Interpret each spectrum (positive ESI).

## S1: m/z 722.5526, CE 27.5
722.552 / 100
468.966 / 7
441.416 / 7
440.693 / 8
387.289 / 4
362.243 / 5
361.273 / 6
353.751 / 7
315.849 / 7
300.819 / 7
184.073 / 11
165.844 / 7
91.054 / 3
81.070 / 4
Low-mass fragments fit 91.054 C7H7+, 81.070 C6H9+.

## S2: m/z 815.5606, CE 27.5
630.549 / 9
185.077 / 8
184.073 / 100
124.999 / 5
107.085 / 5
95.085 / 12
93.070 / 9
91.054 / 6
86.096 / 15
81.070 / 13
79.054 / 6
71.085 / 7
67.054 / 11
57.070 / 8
Low-mass fragments fit 95.085 C7H11+, 93.070 C7H9+, 91.054 C7H7+, 86.096 C5H12N+, 81.070 C6H9+, 79.054 C6H7+, 71.085 C5H11+, 67.054 C5H7+, 57.070 C4H9+.

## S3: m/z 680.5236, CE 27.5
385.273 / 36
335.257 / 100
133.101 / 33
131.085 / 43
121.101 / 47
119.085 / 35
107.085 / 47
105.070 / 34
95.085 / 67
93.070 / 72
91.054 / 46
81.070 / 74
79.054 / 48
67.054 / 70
Best ion formula, uncertain: C43H70NO5+.
Peak assignments: 385.273 C25H37O3+; 335.257 C21H35O3+; 133.101 C10H13+; 131.085 C10H11+; 121.101 C9H13+; 119.085 C9H11+; 107.085 C8H11+; 105.070 C8H9+; 95.085 C7H11+; 93.070 C7H9+; 91.054 C7H7+; 81.070 C6H9+; 79.054 C6H7+; 67.054 C5H7+

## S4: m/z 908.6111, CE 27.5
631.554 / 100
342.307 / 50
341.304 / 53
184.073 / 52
Best ion formula, uncertain: C47H89NO13P+. Likely class: Glycerophospholipids. What was isolated is the M+2 isotope of that ion.

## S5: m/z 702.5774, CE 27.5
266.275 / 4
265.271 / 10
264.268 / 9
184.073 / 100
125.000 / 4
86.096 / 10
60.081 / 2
Ranked ion formulas (unconfirmed): C40H81NO6P+, score 0.69. The first would be C40H80NO6P as [M+H]+. If C40H81NO6P+: assigned ions: 264.268 C18H34N+, 125.000 C2H6O4P+, 86.096 C5H12N+.

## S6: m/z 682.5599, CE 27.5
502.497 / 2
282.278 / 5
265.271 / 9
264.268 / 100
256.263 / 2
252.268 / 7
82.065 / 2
Likely the lipid HexCer 34:1;O2 (C40H77NO8, [M+H-H2O]+).
Peak assignments: 282.278 C18H36NO+; 264.268 C18H34N+; 252.268 C17H34N+

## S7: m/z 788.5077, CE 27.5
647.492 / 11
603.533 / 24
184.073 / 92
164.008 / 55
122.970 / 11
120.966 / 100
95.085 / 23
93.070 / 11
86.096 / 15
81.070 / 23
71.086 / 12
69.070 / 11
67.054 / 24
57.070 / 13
Low-mass fragments fit 95.085 C7H11+, 93.070 C7H9+, 86.096 C5H12N+, 81.070 C6H9+, 71.086 C5H11+, 69.070 C5H9+, 67.054 C5H7+, 57.070 C4H9+.

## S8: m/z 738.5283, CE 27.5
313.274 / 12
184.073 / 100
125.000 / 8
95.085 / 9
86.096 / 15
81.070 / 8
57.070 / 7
Low-mass fragments fit 95.085 C7H11+, 86.096 C5H12N+, 81.070 C6H9+, 57.070 C4H9+.
